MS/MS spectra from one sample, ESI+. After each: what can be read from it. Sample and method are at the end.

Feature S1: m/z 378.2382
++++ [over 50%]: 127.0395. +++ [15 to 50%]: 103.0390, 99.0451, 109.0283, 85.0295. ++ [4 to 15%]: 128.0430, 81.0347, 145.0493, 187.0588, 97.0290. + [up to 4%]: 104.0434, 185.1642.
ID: Tentative composition C20H32N3O4+. (p = 0.61). Observed at 3.9 min.
Fragment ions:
145.0493 = C6H9O4+
127.0395 = C6H7O3+
109.0283 = C6H5O2+
103.0390 = C4H7O3+
99.0451 = C5H7O2+
97.0290 = C5H5O2+
85.0295 = C4H5O2+
81.0347 = C5H5O+

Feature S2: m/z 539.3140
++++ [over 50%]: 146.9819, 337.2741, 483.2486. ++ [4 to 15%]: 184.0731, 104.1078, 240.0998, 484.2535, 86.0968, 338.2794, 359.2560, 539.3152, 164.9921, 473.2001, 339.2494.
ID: Low-mass fragments fit 104.1078 C5H14NO+, 86.0968 C5H12N+. Observed at 6.7 min.

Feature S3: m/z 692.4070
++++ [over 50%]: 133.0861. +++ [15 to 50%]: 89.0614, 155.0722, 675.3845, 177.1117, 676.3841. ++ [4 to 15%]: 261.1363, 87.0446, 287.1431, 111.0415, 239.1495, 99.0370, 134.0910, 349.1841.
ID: Ion C30H62NO16+, likely [M+NH4]+ of C30H58O16; structure open. This scan alone may not settle the call. (p = 0.86). Observed at 4.0 min.
Fragment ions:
675.3845 = C30H59O16+ loss of NH3
349.1841 = C26H23N+•
287.1431 = C21H19O+
261.1363 = C15H19NO3+•
239.1495 = C10H23O6+
133.0861 = C6H13O3+
87.0446 = C4H7O2+
Ranked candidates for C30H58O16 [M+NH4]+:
0.13 O=C(O)CCCCC(=O)OCCOCCOCCOCCOCCOCCOCCOCCOCCOCCOCCOCCO
0.06 O=C(CCCCC(=O)OCCOCCOCCOCCOCCOCCO)OCCOCCOCCOCCOCCOCCO (in silico)
0.03 O=C(CCCCC(=O)OCCOCCOCCOCCOCCOCCOCCO)OCCOCCOCCOCCOCCO (in silico)
0.78 other

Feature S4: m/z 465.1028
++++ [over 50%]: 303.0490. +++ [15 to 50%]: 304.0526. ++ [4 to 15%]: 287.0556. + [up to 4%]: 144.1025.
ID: The ion is C21H21O12+. This scan alone may not settle the call. Observed at 3.8 min.

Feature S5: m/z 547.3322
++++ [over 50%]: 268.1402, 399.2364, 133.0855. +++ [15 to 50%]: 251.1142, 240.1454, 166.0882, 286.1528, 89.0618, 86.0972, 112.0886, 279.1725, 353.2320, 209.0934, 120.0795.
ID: Low-mass fragments fit 86.0972 C5H12N+. Observed at 3.8 min.

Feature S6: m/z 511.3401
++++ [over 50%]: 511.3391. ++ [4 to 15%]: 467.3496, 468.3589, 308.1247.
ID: [M+Na]+ of C30H48O5; a weak lead is arjunic acid, CC1(C)CCC2(C(=O)O)CCC3(C)C(=CCC4C5(C)CC(O)C(O)C(C)(C)C5CCC43C)C2C1O or something close to it. This scan alone may not settle the call. (p = 0.60). Observed at 6.1 min.
Fragment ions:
511.3391 = precursor
467.3496 = C29H48NaO3+ loss of CO2
Ranked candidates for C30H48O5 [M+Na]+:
0.21 Asiatic Acid, CC1CCC2(C(=O)O)CCC3(C)C(=CCC4C5(C)CC(O)C(O)C(C)(CO)C5CCC43C)C2C1C
0.17 euscaphic acid, CC1CCC2(C(=O)O)CCC3(C)C(=CCC4C5(C)CC(O)C(O)C(C)(C)C5CCC43C)C2C1(C)O
0.11 bayogenin, CC1(C)CCC2(C(=O)O)CCC3(C)C(=CCC4C5(C)CC(O)C(O)C(C)(CO)C5CCC43C)C2C1
0.10 uncaric acid, CC1CCC2(C(=O)O)CCC3(C)C(=CCC4C5(C)CCC(O)C(C)(C)C5C(O)CC43C)C2C1(C)O
0.09 arjunic acid, CC1(C)CCC2(C(=O)O)CCC3(C)C(=CCC4C5(C)CC(O)C(O)C(C)(C)C5CCC43C)C2C1O
0.32 other

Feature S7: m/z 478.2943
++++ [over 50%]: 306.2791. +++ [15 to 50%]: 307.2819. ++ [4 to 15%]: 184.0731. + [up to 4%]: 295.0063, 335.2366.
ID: [M+H]+ of C23H44NO7P; a weak lead is GP-NAE 18:2, CCCCCC=CCC=CCCCCCCCC(=O)NCCOP(=O)(O)OCC(O)CO or something close to it. (p = 0.58). Observed at 6.5 min.
Fragment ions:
306.2791 = C20H36NO+ loss of C3H9O6P
184.0731 = C9H12O4+•
Ranked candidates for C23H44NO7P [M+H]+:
0.58 GP-NAE 18:2, CCCCCC=CCC=CCCCCCCCC(=O)NCCOP(=O)(O)OCC(O)CO
0.42 other

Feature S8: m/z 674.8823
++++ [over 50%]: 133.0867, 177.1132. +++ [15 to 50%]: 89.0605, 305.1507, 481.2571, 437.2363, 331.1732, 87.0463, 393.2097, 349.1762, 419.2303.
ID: Low-mass fragments fit 133.0867 C6H13O3+, 89.0605 C4H9O2+. Observed at 4.4 min.

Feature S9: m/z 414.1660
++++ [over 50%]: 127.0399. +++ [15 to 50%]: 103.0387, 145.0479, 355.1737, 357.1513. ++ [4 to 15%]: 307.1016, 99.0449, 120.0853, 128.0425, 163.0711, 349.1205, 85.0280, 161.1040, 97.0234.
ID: Low-mass fragments fit 127.0399 C6H7O3+, 103.0387 C4H7O3+, 99.0449 C5H7O2+, 85.0280 C4H5O2+. Observed at 3.9 min.

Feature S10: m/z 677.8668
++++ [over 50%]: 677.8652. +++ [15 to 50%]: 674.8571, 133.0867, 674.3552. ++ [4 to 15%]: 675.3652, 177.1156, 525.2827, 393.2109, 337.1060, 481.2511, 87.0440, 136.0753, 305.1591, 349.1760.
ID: Low-mass fragments fit 133.0867 C6H13O3+, 87.0440 C4H7O2+. Observed at 4.4 min.

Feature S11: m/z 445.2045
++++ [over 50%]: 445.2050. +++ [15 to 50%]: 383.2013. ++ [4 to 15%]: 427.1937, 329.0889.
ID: The ion is C19H34NaO10+. This scan alone may not settle the call. Observed at 4.7 min.

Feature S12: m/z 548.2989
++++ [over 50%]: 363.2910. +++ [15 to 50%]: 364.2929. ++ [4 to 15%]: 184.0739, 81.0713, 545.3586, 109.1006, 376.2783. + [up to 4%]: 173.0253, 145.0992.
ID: A weak lead: LPS 20:3, C26H46NO9P, [M+H]+. This scan alone may not settle the call. (p = 0.63). Observed at 6.8 min.
Fragment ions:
363.2910 = C23H39O3+ loss of C3H8NO6P
184.0739 = C5H15NO4P+

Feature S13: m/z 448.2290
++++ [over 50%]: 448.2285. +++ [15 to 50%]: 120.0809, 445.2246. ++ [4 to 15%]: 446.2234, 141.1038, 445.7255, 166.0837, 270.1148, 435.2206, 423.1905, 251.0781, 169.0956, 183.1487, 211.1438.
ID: Low-mass fragments fit 120.0809 C8H10N+. Observed at 4.2 min.

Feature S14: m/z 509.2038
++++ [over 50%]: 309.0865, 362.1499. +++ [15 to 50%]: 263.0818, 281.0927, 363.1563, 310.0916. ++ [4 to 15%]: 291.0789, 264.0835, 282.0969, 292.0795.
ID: Ion C26H29N4O7+, likely [M+H]+ of C26H28N4O7; structure open. (p = 0.82). Observed at 5.2 min.
Fragment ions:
362.1499 = C21H20N3O3+ loss of C5H9NO4
309.0865 = C14H15NO7+•
291.0789 = C17H11N2O3+
281.0927 = C16H13N2O3+
263.0818 = C16H11N2O2+
Ranked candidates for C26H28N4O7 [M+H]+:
0.11 CC(C)C(NC(=O)CN1C(=O)c2ccccc2N2C(=O)c3ccccc3C12)C(=O)NC(C(=O)O)C(C)O (in silico)
0.03 CC(C)C(NC(=O)c1cc2c([nH]c3ccccc32)c(-c2ccc(CO)o2)n1)C(=O)NC(C(=O)O)C(C)O (in silico)
0.86 other

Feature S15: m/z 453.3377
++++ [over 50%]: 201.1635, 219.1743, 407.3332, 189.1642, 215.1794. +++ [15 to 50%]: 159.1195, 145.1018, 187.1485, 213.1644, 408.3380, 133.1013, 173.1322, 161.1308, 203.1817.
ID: The ion is C30H45O3+. (p = 1.00). Observed at 6.1 min.
Fragment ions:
407.3332 = C29H43O+ loss of CH2O2
219.1743 = C15H23O+
215.1794 = C16H23+
213.1644 = C16H21+
189.1642 = C14H21+
187.1485 = C14H19+
145.1018 = C11H13+
133.1013 = C10H13+

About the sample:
Source given for the study: food metagenome
Acquired on: maXis
Extract: ethanol
Material: food and beverage
Method: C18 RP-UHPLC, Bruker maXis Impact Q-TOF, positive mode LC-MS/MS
Title: Global Foodomics dataset 3500
